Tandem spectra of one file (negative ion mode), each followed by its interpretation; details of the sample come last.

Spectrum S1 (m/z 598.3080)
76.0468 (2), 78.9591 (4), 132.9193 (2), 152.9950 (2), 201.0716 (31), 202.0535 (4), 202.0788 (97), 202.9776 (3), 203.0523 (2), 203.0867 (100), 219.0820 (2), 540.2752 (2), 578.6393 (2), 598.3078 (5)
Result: Likely the lipid LPI 18:1 (C27H51O12P, [M-H]-). What was isolated is the M+1 isotope of that ion. Elutes at 48 s. CE 40.

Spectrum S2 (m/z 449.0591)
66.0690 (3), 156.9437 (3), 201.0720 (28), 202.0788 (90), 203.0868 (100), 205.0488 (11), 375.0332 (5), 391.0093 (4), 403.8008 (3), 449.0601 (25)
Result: Probably not a sample metabolite as such: copper adduct ion, CuC13H24NO12-. Elutes at 66 s. CE 40.

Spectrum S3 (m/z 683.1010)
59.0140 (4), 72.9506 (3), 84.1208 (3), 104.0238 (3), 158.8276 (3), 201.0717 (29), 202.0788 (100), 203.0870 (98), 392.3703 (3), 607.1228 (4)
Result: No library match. Candidate ion formulas, none certain: C28H28O18P- 0.41. Elutes at 55 s. CE 40.

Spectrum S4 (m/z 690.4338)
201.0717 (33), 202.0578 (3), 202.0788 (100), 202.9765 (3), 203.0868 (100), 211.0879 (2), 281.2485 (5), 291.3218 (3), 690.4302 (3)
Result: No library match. Candidate ion formulas, none certain: C37H60N3O9- 0.27. Elutes at 50 s. CE 40.

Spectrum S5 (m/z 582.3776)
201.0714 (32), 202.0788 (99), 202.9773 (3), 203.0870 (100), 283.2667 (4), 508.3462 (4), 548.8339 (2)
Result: C28H57NO9P-; most likely C26H54NO7P as [M+CH3COO]-. No structure assigned. Class: Glycerophospholipids. Elutes at 78 s. CE 40.

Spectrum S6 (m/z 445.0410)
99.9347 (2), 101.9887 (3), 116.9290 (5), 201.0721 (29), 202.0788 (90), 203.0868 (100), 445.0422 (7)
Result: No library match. Candidate ion formulas, none certain: C12H19N2O12P2- 0.10. Elutes at 67 s. CE 40.

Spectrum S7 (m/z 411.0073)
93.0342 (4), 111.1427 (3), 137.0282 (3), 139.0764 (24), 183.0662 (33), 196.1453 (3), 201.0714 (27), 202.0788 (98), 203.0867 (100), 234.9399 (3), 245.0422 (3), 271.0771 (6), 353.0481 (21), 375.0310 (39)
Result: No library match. Candidate ion formulas, none certain: C16H14ClN2O5P2- 0.13. Mass differences fit HCl to 375.0310. By mass alone: 139.0764 C8H11O2-. The spectrum may be mixed. Elutes at 67 s. CE 40.

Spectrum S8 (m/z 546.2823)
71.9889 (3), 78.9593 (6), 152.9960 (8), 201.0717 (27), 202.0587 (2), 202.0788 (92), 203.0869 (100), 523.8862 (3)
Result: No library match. Candidate ion formulas, none certain: C26H45NO9P- 0.30. Elutes at 71 s. CE 40.

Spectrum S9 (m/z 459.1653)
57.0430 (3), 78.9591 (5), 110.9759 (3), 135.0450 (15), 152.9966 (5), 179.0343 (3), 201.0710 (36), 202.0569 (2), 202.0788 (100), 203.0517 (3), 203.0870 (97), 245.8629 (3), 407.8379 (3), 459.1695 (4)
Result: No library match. Candidate ion formulas, none certain: C18H28N4O8P- 0.09. Elutes at 42 s. CE 40.

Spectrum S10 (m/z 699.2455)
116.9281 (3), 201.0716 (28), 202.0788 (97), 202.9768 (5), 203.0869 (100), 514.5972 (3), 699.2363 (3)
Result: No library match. Candidate ion formulas, none certain: C39H39O12- 0.20. Elutes at 76 s. CE 40.

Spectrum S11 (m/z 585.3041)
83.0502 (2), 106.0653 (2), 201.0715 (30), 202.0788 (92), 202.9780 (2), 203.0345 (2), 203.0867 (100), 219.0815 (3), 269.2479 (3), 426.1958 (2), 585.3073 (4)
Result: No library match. No formula scored well. Elutes at 79 s. CE 40.

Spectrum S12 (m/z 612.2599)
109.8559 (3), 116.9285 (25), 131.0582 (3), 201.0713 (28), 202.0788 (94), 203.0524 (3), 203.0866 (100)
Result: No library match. Candidate ion formulas, none certain: C36H38NO8- 0.85. Top candidate: [M-H]- of C36H39NO8. Elutes at 44 s. CE 40.

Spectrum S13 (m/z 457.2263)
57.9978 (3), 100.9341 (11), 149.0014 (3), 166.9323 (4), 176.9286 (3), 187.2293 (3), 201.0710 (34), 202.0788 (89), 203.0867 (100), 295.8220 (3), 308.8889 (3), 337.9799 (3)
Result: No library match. Candidate ion formulas, none certain: C25H34N2O4P- 0.24; C23H37O7S- 0.13. Elutes at 76 s. CE 40.

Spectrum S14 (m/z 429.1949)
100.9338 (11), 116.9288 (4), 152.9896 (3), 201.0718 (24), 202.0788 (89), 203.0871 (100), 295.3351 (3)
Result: Probably not a sample metabolite as such: copper adduct ion, CuC18H39N2O3Cl-. Elutes at 69 s. CE 40.

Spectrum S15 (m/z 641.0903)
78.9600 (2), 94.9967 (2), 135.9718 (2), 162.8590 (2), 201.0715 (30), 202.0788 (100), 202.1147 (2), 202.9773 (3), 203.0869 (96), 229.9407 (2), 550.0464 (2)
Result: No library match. Candidate ion formulas, none certain: C29H25N2O11S2- 0.26. Elutes at 48 s. CE 40.

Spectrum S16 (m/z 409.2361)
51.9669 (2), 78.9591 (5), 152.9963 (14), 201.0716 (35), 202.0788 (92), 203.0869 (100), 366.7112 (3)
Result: The ion is C19H38O7P-. Elutes at 52 s. CE 40.

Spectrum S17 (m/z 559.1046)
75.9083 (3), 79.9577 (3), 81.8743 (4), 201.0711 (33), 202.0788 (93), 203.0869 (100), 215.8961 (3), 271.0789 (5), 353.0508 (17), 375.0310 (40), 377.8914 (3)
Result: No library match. Candidate ion formulas, none certain: C21H23N2O16- 0.48. Elutes at 64 s. CE 40.

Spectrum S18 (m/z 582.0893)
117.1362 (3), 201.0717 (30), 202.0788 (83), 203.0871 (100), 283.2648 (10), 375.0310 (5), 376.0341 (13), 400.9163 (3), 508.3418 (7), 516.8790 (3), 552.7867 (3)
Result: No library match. Candidate ion formulas, none certain: C27H20NO14- 0.88. Top candidate: [M-H]- of C27H21NO14. The spectrum may be mixed. Elutes at 66 s. CE 40.

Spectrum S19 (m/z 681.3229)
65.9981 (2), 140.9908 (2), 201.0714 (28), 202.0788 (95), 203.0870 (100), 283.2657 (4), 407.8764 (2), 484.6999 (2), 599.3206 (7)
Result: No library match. Candidate ion formulas, none certain: C33H49N2O13- 0.10. Elutes at 53 s. CE 40.

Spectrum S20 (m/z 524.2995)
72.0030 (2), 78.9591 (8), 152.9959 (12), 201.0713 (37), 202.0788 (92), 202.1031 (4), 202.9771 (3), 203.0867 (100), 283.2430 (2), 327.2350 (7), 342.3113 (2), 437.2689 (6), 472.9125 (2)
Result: Best ion formula, uncertain: C24H47NO9P-. Class: Glycerophospholipids. Another ion of the same compound would help confirm this. The spectrum may be mixed. Elutes at 49 s. CE 40.
Peak formulas, by exact mass: m/z 437.2689 C21H42O7P- (C3H5NO2 lost); m/z 152.9959 C3H6O5P-; m/z 78.9591 O3P-

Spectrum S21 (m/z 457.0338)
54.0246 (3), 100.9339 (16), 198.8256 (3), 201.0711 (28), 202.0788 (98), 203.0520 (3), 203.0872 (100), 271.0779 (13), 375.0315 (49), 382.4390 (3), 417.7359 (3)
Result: Probably not a sample metabolite as such: copper adduct ion, CuC16H23O9Cl-. Elutes at 65 s. CE 40.

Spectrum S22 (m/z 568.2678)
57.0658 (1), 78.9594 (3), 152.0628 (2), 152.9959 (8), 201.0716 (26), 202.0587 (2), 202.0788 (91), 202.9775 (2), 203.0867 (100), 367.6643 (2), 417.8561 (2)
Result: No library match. No formula scored well. Elutes at 78 s. CE 40.

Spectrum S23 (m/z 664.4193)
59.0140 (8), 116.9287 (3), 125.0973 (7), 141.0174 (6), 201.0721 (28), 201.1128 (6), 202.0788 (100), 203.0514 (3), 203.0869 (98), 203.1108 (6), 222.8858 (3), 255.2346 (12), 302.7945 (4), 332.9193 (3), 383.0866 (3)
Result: Tentatively the lipid PC 25:1;O2 (C33H64NO10P, [M-H]-). Elutes at 46 s. CE 40.
Peak formulas, by exact mass: m/z 201.1128 C10H17O4-; m/z 125.0973 C8H13O-; m/z 59.0140 C2H3O2-

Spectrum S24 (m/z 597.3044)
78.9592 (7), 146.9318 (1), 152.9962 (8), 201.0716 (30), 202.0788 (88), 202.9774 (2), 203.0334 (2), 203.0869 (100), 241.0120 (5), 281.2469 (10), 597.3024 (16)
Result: C27H50O12P-; most likely C27H51O12P as [M-H]-. No structure assigned. Class: Glycerophospholipids. Elutes at 49 s. CE 40.
Peak formulas, by exact mass: m/z 597.3024 C27H50O12P- (precursor); m/z 241.0120 C6H10O8P-; m/z 152.9962 C3H6O5P-; m/z 78.9592 O3P-

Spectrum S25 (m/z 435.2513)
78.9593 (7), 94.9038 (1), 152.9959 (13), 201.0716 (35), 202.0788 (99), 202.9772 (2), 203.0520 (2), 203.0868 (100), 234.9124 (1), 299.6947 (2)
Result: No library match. Candidate ion formulas, none certain: C21H40O7P- 0.87. Top candidate: [M-H]- of C21H41O7P. If C21H40O7P-: main product ions: 152.9959 C3H6O5P-, 78.9593 O3P-. Elutes at 49 s. CE 40.

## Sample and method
Mass spectrometer: Thermo Orbitrap Exploris 120
Sample: run type: pooled QC; material: Colon; chromatography: HILIC; Atlantis Premier BEH Z-HILIC Column (2.1 × 100 mm, 1.7 μm)
Study: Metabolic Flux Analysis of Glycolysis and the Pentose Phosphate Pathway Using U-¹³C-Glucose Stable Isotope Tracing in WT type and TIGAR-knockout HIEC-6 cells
